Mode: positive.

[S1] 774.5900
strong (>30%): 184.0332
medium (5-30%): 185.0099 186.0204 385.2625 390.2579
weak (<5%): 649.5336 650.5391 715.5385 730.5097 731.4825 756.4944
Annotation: Tentative composition C43H83NO8P+. The selected precursor is its M+2 isotope peak. Elutes at 19.9 min.

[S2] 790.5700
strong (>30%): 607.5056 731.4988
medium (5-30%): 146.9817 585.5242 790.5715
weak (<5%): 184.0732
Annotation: Ion C44H82NNaO7P+, likely [M+Na]+ of C44H82NO7P; structure open. Class: Glycerophospholipids. Elutes at 19.9 min.

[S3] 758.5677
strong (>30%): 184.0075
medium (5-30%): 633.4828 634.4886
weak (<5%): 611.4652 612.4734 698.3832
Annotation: Tentative composition C42H81NO8P+. Class: Glycerophospholipids. This scan alone may not settle the call. Elutes at 20.1 min.

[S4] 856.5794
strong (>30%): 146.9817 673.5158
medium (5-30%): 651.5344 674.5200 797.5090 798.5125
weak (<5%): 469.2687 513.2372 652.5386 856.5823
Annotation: Fragments: 797.5090 C45H75NaO8P+, 651.5344 C43H71O4+, 513.2372 C27H39NaO6P+, 146.9817 C2H5NaO4P+. Tentatively the lipid PC 40:6 (C48H84NO8P, [M+Na]+). Elutes at 20.1 min.

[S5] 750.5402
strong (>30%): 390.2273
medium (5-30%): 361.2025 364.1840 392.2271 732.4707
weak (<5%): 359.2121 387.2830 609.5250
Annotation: Tentative composition C43H77NO7P+. This scan alone may not settle the call. Elutes at 20.4 min.

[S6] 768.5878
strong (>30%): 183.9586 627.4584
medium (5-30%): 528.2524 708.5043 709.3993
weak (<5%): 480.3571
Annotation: Tentative composition C44H83NO7P+. Much of the strong signal is not assigned to this ion. Elutes at 20.5 min.

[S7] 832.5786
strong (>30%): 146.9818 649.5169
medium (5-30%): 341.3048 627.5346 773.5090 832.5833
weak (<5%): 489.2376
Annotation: Tentatively the lipid PC 38:4 (C46H84NO8P, [M+Na]+). Elutes at 20.6 min.

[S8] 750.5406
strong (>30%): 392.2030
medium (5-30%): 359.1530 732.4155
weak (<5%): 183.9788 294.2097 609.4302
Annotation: Composition C43H77NO7P+; not identified further. This scan alone may not settle the call. Elutes at 20.7 min.

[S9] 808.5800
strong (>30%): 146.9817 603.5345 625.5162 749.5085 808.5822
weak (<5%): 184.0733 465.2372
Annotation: Tentative composition C44H84NNaO8P+. Class: Glycerophospholipids. Elutes at 20.8 min.

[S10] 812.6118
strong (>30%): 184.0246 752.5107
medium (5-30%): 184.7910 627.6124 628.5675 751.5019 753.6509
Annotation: Ion C46H87NO8P+, likely [M+H]+ of C46H86NO8P; structure open. Class: Glycerophospholipids. This scan alone may not settle the call. Elutes at 20.9 min.

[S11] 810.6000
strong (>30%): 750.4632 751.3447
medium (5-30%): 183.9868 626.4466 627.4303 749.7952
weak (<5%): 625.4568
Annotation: Tentative composition C46H85NO8P+. This scan alone may not settle the call. Much of the strong signal is not assigned to this ion. Elutes at 21.0 min.

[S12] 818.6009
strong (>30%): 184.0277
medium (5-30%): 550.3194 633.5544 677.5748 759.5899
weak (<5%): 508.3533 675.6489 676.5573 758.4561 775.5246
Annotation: Tentatively the lipid PC O-40:7 (C48H84NO7P, [M+H]+). This scan alone may not settle the call. Elutes at 21.1 min.

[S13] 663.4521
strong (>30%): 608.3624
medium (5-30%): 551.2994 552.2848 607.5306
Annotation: Composition C42H64O4P+; not identified further. This scan alone may not settle the call. Much of the strong signal is not assigned to this ion. Elutes at 21.2 min.

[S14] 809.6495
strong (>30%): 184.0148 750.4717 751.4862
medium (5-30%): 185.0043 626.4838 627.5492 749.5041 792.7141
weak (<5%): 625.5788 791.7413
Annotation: Tentative composition C47H90N2O6P+. This scan alone may not settle the call. Elutes at 21.2 min.

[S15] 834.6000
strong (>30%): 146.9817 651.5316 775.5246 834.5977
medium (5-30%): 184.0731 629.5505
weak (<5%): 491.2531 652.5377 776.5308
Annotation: Tentative composition C46H86NNaO8P+. Class: Glycerophospholipids. Elutes at 21.3 min.

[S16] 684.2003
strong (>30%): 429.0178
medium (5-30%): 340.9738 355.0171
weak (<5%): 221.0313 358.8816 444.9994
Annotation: Likely siloxane background ion. This scan alone may not settle the call. Elutes at 21.5 min.

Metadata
Sample origin: Homo sapiens
Mass spectrometer: LTQ Velos ETD
This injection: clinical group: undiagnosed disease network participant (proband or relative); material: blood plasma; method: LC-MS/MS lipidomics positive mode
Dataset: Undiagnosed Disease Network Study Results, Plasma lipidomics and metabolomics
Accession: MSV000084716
